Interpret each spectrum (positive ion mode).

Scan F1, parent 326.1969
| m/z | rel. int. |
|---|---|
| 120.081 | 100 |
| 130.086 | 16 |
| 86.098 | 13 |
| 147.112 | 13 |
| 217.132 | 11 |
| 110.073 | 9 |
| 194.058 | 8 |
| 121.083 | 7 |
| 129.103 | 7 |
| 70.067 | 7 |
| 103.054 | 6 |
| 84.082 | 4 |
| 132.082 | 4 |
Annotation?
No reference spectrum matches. Tentative formulas, best first: C17H28NO5+ 0.56. Under C17H28NO5+: fragments: 132.082 C9H10N+, 130.086 C6H12NO2+, 103.054 C8H7+, 84.082 C5H10N+. tR 206 s.

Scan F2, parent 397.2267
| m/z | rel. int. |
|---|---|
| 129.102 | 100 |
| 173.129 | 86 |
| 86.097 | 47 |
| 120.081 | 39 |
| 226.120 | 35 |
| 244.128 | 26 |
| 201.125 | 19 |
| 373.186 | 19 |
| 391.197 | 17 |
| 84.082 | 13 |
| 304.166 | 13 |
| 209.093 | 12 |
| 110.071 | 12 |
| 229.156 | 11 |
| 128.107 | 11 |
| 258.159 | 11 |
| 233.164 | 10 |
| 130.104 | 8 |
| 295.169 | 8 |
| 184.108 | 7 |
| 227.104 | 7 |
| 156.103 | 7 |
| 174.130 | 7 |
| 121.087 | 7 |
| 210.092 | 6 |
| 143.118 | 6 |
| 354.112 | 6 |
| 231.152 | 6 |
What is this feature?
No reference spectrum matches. No formula scored well. By mass alone: 173.129 C8H17N2O2+, 143.118 C7H15N2O+, 86.097 C5H12N+. Possible markers: 86.097 (leucine or isoleucine immonium). tR 203 s.

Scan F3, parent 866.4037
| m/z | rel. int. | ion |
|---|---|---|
| 866.404 | 100 | precursor |
| 333.192 | 19 | C17H25N4O3+ |
| 491.262 | 12 | C23H35N6O6+ |
| 433.172 | 8 |  |
| 534.218 | 7 |  |
| 159.092 | 7 | C10H11N2+ |
| 376.152 | 7 |  |
| 516.210 | 6 |  |
| 263.103 | 5 | C13H15N2O4+ |
| 120.081 | 5 |  |
| 261.124 | 5 | C14H17N2O3+ |
| 320.125 | 4 |  |
| 434.240 | 4 |  |
| 606.288 | 4 | C27H40N7O9+ |
| 492.264 | 4 |  |
| 147.113 | 3 | C6H15N2O2+ |
| 334.195 | 3 |  |
| 316.167 | 3 |  |
| 506.224 | 3 |  |
| 753.357 | 3 | C36H49N8O10+ |
| 848.393 | 3 | C41H54N9O11+ (loss of H2O) |
| 403.162 | 2 |  |
| 702.286 | 2 | C30H40N9O11+ |
| 288.171 | 2 | C16H22N3O2+ |
| 535.223 | 2 |  |
| 434.174 | 2 |  |
| 377.153 | 2 |  |
| 246.109 | 2 | C9H16N3O5+ |
Which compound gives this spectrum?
Best ion formula, uncertain: C41H56N9O12+. tR 209 s.

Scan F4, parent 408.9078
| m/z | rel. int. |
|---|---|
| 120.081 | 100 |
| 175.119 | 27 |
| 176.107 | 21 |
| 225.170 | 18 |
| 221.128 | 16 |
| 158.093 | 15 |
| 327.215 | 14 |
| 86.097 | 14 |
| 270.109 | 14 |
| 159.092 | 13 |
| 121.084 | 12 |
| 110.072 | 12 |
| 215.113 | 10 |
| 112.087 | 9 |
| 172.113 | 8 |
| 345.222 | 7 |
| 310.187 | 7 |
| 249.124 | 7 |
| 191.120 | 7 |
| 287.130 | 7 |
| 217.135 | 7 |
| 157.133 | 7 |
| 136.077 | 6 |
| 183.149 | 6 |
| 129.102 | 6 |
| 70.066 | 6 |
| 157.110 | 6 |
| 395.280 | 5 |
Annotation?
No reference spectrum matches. No formula scored well. By mass alone: 159.092 C10H11N2+, 157.133 C8H17N2O+, 112.087 C5H10N3+. tR 212 s.

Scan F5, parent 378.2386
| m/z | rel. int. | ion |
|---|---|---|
| 120.081 | 100 |  |
| 86.098 | 32 |  |
| 185.165 | 29 | C10H21N2O+ |
| 136.076 | 16 | C8H10NO+ |
| 159.093 | 13 |  |
| 229.154 | 12 |  |
| 129.102 | 12 |  |
| 132.083 | 12 |  |
| 110.073 | 11 |  |
| 130.064 | 9 |  |
| 121.086 | 9 |  |
| 72.082 | 8 |  |
| 349.119 | 8 |  |
| 166.088 | 7 |  |
| 70.067 | 7 |  |
| 172.116 | 7 |  |
| 175.120 | 7 |  |
| 104.055 | 7 |  |
| 170.058 | 7 |  |
| 155.083 | 7 |  |
| 283.070 | 6 |  |
| 84.079 | 6 |  |
| 147.112 | 6 | C6H15N2O2+ |
| 201.124 | 6 | C9H17N2O3+ |
| 102.057 | 6 |  |
| 221.126 | 5 |  |
| 141.107 | 5 |  |
| 322.185 | 5 |  |
Which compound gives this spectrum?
C20H32N3O4+; most likely C20H31N3O4 as [M+H]+. No structure assigned. This scan alone may not settle the call. tR 209 s.
Candidates for C20H31N3O4 [M+H]+, with the chance of each: Leu-Val-Phe, CC(C)CC(N)C(=O)NC(C(=O)NC(Cc1ccccc1)C(=O)O)C(C)C (11%); Val-Leu-Phe, CC(C)CC(NC(=O)C(N)C(C)C)C(=O)NC(Cc1ccccc1)C(=O)O (7%); Phe-Val-Ile, CCC(C)C(NC(=O)C(NC(=O)C(N)Cc1ccccc1)C(C)C)C(=O)O (5%); Val-Phe-Ile, CCC(C)C(NC(=O)C(Cc1ccccc1)NC(=O)C(N)C(C)C)C(=O)O (4%); none of these (73%)

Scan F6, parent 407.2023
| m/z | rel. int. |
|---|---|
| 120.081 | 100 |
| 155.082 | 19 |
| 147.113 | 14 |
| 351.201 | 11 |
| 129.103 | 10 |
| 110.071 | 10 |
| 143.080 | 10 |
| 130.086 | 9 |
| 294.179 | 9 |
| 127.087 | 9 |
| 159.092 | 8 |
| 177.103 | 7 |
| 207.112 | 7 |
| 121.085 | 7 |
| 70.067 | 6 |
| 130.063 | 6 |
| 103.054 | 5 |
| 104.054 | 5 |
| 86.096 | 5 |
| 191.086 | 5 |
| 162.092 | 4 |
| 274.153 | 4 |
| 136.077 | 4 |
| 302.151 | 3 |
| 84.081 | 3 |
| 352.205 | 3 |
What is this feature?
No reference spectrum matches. Tentative formulas, best first: C17H31N2O9+ 0.19. By mass alone: 159.092 C10H11N2+, 155.082 C7H11N2O2+, 147.113 C6H15N2O2+, 130.086 C6H12NO2+, 127.087 C6H11N2O+, 110.071 C5H8N3+, 103.054 C8H7+. tR 210 s.

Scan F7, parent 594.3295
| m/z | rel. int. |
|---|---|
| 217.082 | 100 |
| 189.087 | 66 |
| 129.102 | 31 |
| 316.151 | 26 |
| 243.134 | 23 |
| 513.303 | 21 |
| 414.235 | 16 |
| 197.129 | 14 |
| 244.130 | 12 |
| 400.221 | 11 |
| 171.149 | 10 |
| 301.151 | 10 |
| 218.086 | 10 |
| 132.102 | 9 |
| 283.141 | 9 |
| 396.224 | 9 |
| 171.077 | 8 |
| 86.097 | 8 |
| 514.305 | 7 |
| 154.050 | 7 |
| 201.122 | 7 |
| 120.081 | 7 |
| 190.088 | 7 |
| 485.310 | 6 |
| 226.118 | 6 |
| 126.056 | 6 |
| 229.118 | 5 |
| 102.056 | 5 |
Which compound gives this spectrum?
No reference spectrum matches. No formula scored well. By mass alone: 171.077 C7H11N2O3+, 154.050 C7H8NO3+, 132.102 C6H14NO2+, 126.056 C6H8NO2+. tR 210 s.

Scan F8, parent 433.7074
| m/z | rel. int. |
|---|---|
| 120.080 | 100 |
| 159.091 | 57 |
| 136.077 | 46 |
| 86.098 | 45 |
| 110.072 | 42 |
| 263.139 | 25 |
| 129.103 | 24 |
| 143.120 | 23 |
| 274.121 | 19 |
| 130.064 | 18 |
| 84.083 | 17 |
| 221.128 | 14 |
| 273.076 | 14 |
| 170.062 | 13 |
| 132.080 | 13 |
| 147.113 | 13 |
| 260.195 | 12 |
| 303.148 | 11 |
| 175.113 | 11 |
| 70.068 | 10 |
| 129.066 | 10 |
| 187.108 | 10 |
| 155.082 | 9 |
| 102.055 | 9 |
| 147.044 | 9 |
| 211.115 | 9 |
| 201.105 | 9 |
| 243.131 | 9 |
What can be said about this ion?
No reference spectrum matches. No formula scored well. By mass alone: 155.082 C7H11N2O2+, 147.113 C6H15N2O2+, 132.080 C9H10N+, 129.066 C5H9N2O2+, 102.055 C4H8NO2+. tR 211 s.

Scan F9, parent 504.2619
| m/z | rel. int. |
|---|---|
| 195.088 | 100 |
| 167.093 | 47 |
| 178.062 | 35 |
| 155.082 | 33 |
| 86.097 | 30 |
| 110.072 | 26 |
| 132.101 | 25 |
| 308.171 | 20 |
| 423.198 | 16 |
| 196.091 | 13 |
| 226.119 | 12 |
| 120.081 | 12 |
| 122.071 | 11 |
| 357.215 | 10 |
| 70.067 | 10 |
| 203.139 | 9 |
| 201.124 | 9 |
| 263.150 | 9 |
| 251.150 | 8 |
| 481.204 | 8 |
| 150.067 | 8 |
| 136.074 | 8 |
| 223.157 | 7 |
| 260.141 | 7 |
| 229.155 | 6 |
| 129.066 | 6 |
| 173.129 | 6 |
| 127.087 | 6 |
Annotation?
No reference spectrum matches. No formula scored well. By mass alone: 167.093 C7H11N4O+, 155.082 C7H11N2O2+, 129.066 C5H9N2O2+, 127.087 C6H11N2O+, 110.072 C5H8N3+. Possible markers: 110.072 (histidine immonium). tR 210 s.

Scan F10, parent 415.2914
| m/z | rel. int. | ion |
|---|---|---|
| 120.081 | 100 |  |
| 86.097 | 75 | C5H12N+ |
| 157.134 | 59 | C8H17N2O+ |
| 110.072 | 47 | C5H8N3+ |
| 185.128 | 41 | C9H17N2O2+ |
| 136.075 | 33 | C8H10NO+ |
| 159.091 | 30 | C10H11N2+ |
| 221.128 | 28 | C12H17N2O2+ |
| 176.108 | 26 | C11H14NO+ |
| 143.117 | 24 |  |
| 187.110 | 22 | C11H13N3+• |
| 129.102 | 22 |  |
| 70.067 | 20 |  |
| 171.112 | 16 |  |
| 173.129 | 15 | C8H17N2O2+ |
| 175.118 | 14 | C6H15N4O2+ |
| 170.061 | 14 | C11H8NO+ |
| 249.125 | 13 |  |
| 225.097 | 13 |  |
| 132.102 | 11 | C6H14NO2+ |
| 207.113 | 11 | C11H15N2O2+ |
| 185.167 | 11 |  |
| 215.139 | 10 | C10H19N2O3+ |
| 185.094 | 10 |  |
| 199.184 | 9 |  |
| 227.105 | 9 |  |
| 158.135 | 9 |  |
| 183.115 | 9 |  |
Annotation?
Best ion formula, uncertain: C20H39N4O5+. tR 209 s.

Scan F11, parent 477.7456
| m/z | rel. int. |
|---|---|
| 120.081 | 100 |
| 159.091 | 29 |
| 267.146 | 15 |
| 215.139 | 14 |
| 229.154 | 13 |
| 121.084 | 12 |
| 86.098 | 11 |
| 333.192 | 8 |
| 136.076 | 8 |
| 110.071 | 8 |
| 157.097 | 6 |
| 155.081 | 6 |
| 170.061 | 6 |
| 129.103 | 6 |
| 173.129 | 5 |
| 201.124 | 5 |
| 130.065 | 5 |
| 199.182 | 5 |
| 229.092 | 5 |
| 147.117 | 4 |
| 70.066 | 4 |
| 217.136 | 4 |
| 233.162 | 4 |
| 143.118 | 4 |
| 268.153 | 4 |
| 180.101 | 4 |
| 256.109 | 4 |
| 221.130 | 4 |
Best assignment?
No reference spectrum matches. No formula scored well. By mass alone: 173.129 C8H17N2O2+, 157.097 C7H13N2O2+, 136.076 C8H10NO+, 110.071 C5H8N3+. tR 212 s.

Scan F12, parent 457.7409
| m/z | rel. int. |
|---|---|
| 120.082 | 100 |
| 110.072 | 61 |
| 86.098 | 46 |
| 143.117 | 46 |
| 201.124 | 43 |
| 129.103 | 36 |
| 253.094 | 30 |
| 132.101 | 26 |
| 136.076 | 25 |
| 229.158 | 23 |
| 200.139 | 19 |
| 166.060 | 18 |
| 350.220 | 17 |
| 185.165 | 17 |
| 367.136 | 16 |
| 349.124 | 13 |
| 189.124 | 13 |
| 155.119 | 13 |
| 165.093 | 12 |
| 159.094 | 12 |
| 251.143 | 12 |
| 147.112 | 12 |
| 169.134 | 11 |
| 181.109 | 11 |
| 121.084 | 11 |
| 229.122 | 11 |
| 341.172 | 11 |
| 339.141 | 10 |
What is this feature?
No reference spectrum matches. No formula scored well. By mass alone: 169.134 C9H17N2O+, 136.076 C8H10NO+, 110.072 C5H8N3+. Possible markers: 136.076 (tyrosine immonium), 110.072 (histidine immonium). tR 204 s.

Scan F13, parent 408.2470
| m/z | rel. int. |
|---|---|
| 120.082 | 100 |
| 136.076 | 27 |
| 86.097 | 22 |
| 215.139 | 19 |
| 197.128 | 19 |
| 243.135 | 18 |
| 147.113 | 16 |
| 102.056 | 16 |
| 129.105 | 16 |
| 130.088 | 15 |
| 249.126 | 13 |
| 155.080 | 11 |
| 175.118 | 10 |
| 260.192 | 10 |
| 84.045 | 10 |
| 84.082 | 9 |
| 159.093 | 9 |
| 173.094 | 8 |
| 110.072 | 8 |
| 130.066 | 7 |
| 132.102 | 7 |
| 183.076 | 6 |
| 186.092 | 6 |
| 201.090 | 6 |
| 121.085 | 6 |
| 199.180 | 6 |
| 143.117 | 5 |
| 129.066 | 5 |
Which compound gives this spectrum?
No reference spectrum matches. No formula scored well. By mass alone: 147.113 C6H15N2O2+, 136.076 C8H10NO+, 132.102 C6H14NO2+, 129.066 C5H9N2O2+, 110.072 C5H8N3+. Possible markers: 136.076 (tyrosine immonium). tR 202 s.

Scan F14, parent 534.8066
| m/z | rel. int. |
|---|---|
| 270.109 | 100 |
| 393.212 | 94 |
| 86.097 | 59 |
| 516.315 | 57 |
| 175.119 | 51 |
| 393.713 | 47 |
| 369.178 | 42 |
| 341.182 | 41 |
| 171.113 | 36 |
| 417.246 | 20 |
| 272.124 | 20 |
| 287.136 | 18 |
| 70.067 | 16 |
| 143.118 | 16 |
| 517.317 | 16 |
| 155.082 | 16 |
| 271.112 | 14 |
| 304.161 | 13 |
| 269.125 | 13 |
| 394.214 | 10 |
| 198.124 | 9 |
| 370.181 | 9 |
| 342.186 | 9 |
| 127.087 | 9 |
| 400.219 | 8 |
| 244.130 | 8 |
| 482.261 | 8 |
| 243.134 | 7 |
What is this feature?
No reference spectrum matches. No formula scored well. By mass alone: 171.113 C8H15N2O2+, 155.082 C7H11N2O2+, 143.118 C7H15N2O+, 127.087 C6H11N2O+. tR 206 s.

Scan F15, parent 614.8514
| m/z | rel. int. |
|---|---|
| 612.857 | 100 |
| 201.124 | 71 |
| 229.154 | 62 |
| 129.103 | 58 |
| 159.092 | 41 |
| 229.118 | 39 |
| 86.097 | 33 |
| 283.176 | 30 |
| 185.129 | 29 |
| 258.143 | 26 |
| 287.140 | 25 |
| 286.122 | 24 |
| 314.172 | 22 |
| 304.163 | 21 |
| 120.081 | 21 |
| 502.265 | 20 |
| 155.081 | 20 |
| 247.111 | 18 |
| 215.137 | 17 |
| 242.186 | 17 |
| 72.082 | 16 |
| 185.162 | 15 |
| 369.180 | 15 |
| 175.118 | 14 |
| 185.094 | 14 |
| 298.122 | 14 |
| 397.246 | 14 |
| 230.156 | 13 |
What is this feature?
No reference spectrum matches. No formula scored well. By mass alone: 159.092 C10H11N2+. Possible markers: 159.092 (tryptophan immonium). tR 212 s.

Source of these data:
Organism: Mus musculus
MS platform: impact
Method: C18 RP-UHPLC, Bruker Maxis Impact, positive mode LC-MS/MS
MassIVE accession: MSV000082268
